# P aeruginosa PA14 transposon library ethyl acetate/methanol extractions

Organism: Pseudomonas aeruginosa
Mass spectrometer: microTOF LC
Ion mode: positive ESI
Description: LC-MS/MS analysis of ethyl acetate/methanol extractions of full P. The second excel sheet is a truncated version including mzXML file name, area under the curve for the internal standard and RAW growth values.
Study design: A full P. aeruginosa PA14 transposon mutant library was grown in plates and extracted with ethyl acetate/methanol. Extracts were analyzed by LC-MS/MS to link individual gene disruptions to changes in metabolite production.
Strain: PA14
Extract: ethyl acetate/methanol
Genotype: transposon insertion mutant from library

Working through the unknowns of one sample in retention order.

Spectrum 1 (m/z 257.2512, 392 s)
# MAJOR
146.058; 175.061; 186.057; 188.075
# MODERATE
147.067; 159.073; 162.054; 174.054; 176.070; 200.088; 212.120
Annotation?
Best ion formula, uncertain: C16H33O2+. A better scan would help confirm this. Much of the strong signal is not assigned to this ion.

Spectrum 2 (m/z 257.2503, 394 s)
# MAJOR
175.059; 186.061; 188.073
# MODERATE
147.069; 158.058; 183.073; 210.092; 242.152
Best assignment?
Best ion formula, uncertain: C16H33O2+. A better scan would help confirm this. Much of the strong signal is not assigned to this ion.

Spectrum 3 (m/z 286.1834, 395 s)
# MAJOR
175.064; 186.057 [C11H8NO2+]; 286.181 [C18H24NO2+ precursor]
# MODERATE
188.071 [C11H10NO2+ (C7H14 lost)]; 202.080
# MINOR
128.062; 130.068; 146.061 [C9H8NO+]; 147.072; 156.081 [C11H10N+]; 159.069; 174.057 [C10H8NO2+]; 176.077; 184.079; 187.058; 189.082; 250.163; 284.294
What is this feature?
Best ion formula, uncertain: C18H24NO2+.
Candidates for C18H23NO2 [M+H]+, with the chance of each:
  1-hydroxy-2-(non-1-en-1-yl)quinolin-4-one, CCCCCCCC=Cc1cc(=O)c2ccccc2n1O 0.38
  something else 0.62

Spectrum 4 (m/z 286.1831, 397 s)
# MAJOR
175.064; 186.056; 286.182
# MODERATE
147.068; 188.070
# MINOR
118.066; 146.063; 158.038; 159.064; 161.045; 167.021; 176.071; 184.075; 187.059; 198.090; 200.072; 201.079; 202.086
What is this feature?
Probably not a sample metabolite as such: calcium adduct ion, CaC15H29NNa+.

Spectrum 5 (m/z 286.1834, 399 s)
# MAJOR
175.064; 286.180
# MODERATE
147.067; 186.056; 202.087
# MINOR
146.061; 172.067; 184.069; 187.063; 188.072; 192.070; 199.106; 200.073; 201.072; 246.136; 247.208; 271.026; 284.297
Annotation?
Probably not a sample metabolite as such: calcium adduct ion, CaC15H29NNa+.

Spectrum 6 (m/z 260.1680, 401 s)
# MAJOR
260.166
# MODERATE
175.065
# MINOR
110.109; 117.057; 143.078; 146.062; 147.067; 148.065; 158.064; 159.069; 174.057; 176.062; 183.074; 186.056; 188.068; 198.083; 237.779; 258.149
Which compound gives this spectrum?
Best ion formula, uncertain: C16H22NO2+.

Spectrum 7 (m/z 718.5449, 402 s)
# MAJOR
577.524 [C37H69O4+]
# MODERATE
578.531 [C33H73NO4P+]; 579.532
# MINOR
95.086 [C7H11+]; 149.133 [C11H17+]; 191.182; 237.209; 243.295; 260.166 [C16H22NO2+]; 265.244; 269.162; 276.256; 308.293 [C20H38NO+]; 313.267; 381.301 [C23H41O4+]; 534.875; 575.498; 675.280
Annotation?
C39H77NO8P+; most likely C39H76NO8P as [M+H]+. No structure assigned. Likely class: Glycerophospholipids.

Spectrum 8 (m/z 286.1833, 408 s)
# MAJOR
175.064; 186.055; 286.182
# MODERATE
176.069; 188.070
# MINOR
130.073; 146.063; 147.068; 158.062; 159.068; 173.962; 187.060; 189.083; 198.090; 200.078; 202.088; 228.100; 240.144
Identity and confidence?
Probably not a sample metabolite as such: calcium adduct ion, CaC15H29NNa+.

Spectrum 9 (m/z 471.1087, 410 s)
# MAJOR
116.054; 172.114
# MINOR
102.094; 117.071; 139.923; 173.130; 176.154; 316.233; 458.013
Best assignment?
Best ion formula, uncertain: C26H16N4NaO4+. This ion alone may not settle the call. Much of the strong signal is not assigned to this ion.

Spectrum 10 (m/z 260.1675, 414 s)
# MAJOR
175.062; 260.166 [C16H22NO2+ precursor]
# MODERATE
147.070
# MINOR
120.048; 130.072; 146.062; 158.050; 159.068; 172.075 [C11H10NO+ (C5H12O lost)]; 174.054 [C10H8NO2+ (C6H14 lost)]; 176.069; 186.060; 187.057; 188.072 [C11H10NO2+ (C5H12 lost)]; 189.077; 198.091 [C13H12NO+ (C3H10O lost)]; 200.081; 258.139
Best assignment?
Tentatively 2-heptyl-3-hydroxy-4(1H)-Quinolone, CCCCCCCc1nc2ccccc2c(O)c1O (C16H21NO2, [M+H]+).
Candidates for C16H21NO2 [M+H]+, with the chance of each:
  2-heptyl-3-hydroxy-4(1H)-Quinolone, CCCCCCCc1nc2ccccc2c(O)c1O 0.53
  something else 0.47

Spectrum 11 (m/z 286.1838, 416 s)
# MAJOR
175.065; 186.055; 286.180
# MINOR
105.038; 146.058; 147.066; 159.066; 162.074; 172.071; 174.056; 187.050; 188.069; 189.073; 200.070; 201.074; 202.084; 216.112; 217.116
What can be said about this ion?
Probably not a sample metabolite as such: calcium adduct ion, CaC15H29NNa+.

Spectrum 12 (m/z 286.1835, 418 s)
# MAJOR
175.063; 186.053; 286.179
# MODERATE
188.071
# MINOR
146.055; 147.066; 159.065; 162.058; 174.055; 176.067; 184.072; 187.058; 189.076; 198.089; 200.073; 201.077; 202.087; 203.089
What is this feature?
Probably not a sample metabolite as such: calcium adduct ion, CaC15H29NNa+.

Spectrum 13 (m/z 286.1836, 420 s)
# MAJOR
186.055 [C11H8NO2+]; 286.180 [C18H24NO2+ precursor]
# MODERATE
175.063; 188.068
# MINOR
117.059; 130.065 [C9H8N+]; 146.057; 147.063; 159.071; 162.054 [C9H8NO2+]; 174.053 [C10H8NO2+]; 176.063; 184.083; 189.077; 198.090 [C13H12NO+ (C5H12O lost)]; 200.071 [C12H10NO2+ (C6H14 lost)]; 201.075; 202.081
Best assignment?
C18H24NO2+; most likely C18H23NO2 as [M+H]+. No structure assigned.
Candidates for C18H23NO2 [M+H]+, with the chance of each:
  1-hydroxy-2-(non-1-en-1-yl)quinolin-4-one, CCCCCCCC=Cc1cc(=O)c2ccccc2n1O 0.15
  1-hydroxy-2-[(E)-non-2-enyl]quinolin-4-one, CCCCCCC=CCc1cc(=O)c2ccccc2n1O 0.05
  something else 0.80

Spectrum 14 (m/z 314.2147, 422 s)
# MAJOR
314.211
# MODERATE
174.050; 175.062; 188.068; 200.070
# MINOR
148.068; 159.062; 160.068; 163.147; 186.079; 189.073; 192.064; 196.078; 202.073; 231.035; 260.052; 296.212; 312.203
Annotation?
Best ion formula, uncertain: C20H28NO2+. A better scan would help confirm this.

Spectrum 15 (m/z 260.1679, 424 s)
# MAJOR
260.166 [C16H22NO2+ precursor]
# MODERATE
146.061 [C9H8NO+]; 175.063; 176.063; 186.054
# MINOR
118.069; 119.072; 130.062; 147.067; 154.061; 158.062; 159.063; 160.076 [C10H10NO+]; 170.058; 172.072; 188.072 [C11H10NO2+ (C5H12 lost)]; 202.089 [C12H12NO2+ (C4H10 lost)]; 258.146
Identity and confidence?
Tentatively 2-heptyl-3-hydroxy-4(1H)-Quinolone, CCCCCCCc1nc2ccccc2c(O)c1O (C16H21NO2, [M+H]+).
Candidates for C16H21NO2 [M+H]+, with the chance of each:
  2-heptyl-3-hydroxy-4(1H)-Quinolone, CCCCCCCc1nc2ccccc2c(O)c1O 0.51
  something else 0.49

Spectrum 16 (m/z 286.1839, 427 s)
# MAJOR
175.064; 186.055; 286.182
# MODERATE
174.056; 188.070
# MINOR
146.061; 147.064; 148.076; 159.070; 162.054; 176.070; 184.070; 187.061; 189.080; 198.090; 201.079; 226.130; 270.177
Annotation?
Probably not a sample metabolite as such: calcium adduct ion, CaC17H28N+.

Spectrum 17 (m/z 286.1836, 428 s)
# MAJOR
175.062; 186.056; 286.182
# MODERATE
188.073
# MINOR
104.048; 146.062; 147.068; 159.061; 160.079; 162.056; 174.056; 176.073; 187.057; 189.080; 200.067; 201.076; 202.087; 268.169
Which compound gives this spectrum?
Probably not a sample metabolite as such: calcium adduct ion, CaC15H29NNa+.

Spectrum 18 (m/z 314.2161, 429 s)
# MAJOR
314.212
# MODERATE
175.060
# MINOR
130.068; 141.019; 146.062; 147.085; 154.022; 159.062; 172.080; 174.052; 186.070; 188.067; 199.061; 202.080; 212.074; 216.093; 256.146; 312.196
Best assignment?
Reads as metal adduct ion. A better scan would help confirm this.

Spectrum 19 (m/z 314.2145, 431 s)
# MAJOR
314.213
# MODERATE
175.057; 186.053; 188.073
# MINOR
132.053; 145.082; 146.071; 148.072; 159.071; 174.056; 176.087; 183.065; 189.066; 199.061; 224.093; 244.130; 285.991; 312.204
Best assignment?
Best ion formula, uncertain: C20H28NO2+. A better scan would help confirm this.

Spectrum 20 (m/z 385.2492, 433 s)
# MAJOR
273.119 [C11H21N4S2+]
# MODERATE
102.012; 160.994; 274.120; 385.244 [C19H37N4S2+ precursor]
# MINOR
118.968; 161.995; 162.990; 275.121; 324.331
Annotation?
C19H37N4S2+; most likely C19H36N4S2 as [M+H]+. No structure assigned.
Candidates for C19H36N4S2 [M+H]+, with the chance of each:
  6-(dioctylamino)-1H-1,3,5-triazine-2,4-dithione, CCCCCCCCN(CCCCCCCC)c1nc(=S)[nH]c(=S)[nH]1 0.10
  6-[bis(2-ethylhexyl)amino]-1H-1,3,5-triazine-2,4-dithione, CCCCC(CC)CN(CC(CC)CCCC)c1nc(=S)[nH]c(=S)[nH]1 0.06
  something else 0.84

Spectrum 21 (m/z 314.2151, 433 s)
# MAJOR
175.062; 188.072 [C11H10NO2+]
# MODERATE
147.061; 159.069; 176.063; 186.056 [C11H8NO2+]
# MINOR
118.066 [C8H8N+]; 120.083 [C8H10N+]; 132.045 [C8H6NO+]; 146.058 [C9H8NO+]; 161.048; 162.049; 174.054 [C10H8NO2+]; 198.082; 200.076; 214.087 [C13H12NO2+]; 312.190; 312.318
What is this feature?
Best ion formula, uncertain: C20H28NO2+. A better scan would help confirm this.
Candidates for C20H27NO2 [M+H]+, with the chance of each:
  1-hydroxy-2-[(Z)-undec-4-enyl]quinolin-4-one, CCCCCCC=CCCCc1cc(=O)c2ccccc2n1O 0.23
  something else 0.77

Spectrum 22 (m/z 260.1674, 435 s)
# MAJOR
260.165 [C16H22NO2+ precursor]
# MODERATE
175.063
# MINOR
116.046; 134.053; 146.060 [C9H8NO+]; 147.066; 159.067; 162.058; 172.076 [C11H10NO+ (C5H12O lost)]; 173.081; 174.057; 176.068; 184.075; 186.058; 188.071 [C11H10NO2+ (C5H12 lost)]; 189.079; 228.176; 258.148
Best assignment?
Tentatively 2-heptyl-3-hydroxy-4(1H)-Quinolone, CCCCCCCc1nc2ccccc2c(O)c1O (C16H21NO2, [M+H]+).
Candidates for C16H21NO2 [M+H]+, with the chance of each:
  2-heptyl-3-hydroxy-4(1H)-Quinolone, CCCCCCCc1nc2ccccc2c(O)c1O 0.52
  something else 0.48

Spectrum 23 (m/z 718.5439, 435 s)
# MAJOR
575.499; 576.506 [C33H71NO4P+]; 577.518 [C37H69O4+]; 578.521 [C33H73NO4P+]
# MODERATE
265.250 [C18H33O+]; 282.278 [C18H36NO+]; 308.289; 313.267; 339.293
# MINOR
109.108; 121.101 [C9H13+]; 239.238 [C16H31O+]; 260.161; 280.262 [C18H34NO+]; 286.186; 288.191; 311.254; 579.527
Which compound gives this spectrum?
Tentatively the lipid PE 34:1 (C39H76NO8P, [M+H]+).

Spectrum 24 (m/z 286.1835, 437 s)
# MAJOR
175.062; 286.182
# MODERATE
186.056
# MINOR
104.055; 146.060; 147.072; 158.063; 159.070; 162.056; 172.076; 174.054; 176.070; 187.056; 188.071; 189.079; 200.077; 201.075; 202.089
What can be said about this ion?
Probably not a sample metabolite as such: calcium adduct ion, CaC15H29NNa+.

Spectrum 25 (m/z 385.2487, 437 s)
# MAJOR
160.995; 273.121 [C11H21N4S2+]; 385.243 [C19H37N4S2+ precursor]
# MODERATE
102.012; 274.128
# MINOR
103.011; 118.975; 120.979; 148.077; 219.169; 231.081; 275.116; 286.197; 300.166; 324.322; 341.192; 348.210; 383.317
Best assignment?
C19H37N4S2+; most likely C19H36N4S2 as [M+H]+. No structure assigned.
Candidates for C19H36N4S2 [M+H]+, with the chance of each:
  4,6-bis(octylsulfanyl)-1,3,5-triazin-2-amine, CCCCCCCCSc1nc(N)nc(SCCCCCCCC)n1 0.23
  6-(dioctylamino)-1H-1,3,5-triazine-2,4-dithione, CCCCCCCCN(CCCCCCCC)c1nc(=S)[nH]c(=S)[nH]1 0.09
  CCCCC(CC)CSc1nc(N)nc(SCC(CC)CCCC)n1 (in silico) 0.07
  6-[bis(2-ethylhexyl)amino]-1H-1,3,5-triazine-2,4-dithione, CCCCC(CC)CN(CC(CC)CCCC)c1nc(=S)[nH]c(=S)[nH]1 0.03
  something else 0.58
